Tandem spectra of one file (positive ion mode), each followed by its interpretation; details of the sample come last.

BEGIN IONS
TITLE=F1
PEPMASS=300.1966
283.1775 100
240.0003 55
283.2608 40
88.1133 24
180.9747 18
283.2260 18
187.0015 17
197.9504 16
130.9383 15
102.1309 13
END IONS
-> Low-mass fragments fit 88.1133 C5H14N+. Formula: undetermined. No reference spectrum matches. Elutes at 706 s.

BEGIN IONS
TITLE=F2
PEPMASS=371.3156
371.3180 100 precursor
129.0536 51 C6H9O3+
259.1880 35 C14H27O4+
111.0457 18 C6H7O2+
147.0639 18 C6H11O4+
268.9805 16
241.1835 16
355.0735 15
267.0069 7
166.9502 7
END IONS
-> Likely formula C22H42O4 ([M+H]+, ion C22H43O4+). A better scan would help confirm this. Confidence 0.92. Elutes at 662 s.
Chance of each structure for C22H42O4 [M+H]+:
Di(2-ethylhexyl) adipate, CCCCC(CC)COC(=O)CCCCC(=O)OCC(CC)CCCC 0.30
Dioctyl adipate, CCCCCCCCOC(=O)CCCCC(=O)OCCCCCCCC 0.11
not listed 0.59

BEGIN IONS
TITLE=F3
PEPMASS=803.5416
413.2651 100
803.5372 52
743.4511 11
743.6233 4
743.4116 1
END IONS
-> Tentative composition C48H76NaO8+. Confidence 0.83. Elutes at 680 s.

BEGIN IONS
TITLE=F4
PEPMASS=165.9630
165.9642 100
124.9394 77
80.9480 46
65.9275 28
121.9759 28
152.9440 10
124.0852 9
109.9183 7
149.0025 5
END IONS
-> Reads as inorganic or metal-containing ion. Confidence 0.80. Elutes at 740 s.

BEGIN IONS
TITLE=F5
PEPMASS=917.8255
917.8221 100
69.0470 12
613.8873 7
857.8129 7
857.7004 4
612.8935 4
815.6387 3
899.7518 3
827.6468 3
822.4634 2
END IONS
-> Tentative composition C58H110NO6+. What was isolated is the M+1 isotope of that ion. Elutes at 655 s.

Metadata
Run details: material: lipid standard mixture; run type: standard; method: positive mode QTOF lipidomics
Project: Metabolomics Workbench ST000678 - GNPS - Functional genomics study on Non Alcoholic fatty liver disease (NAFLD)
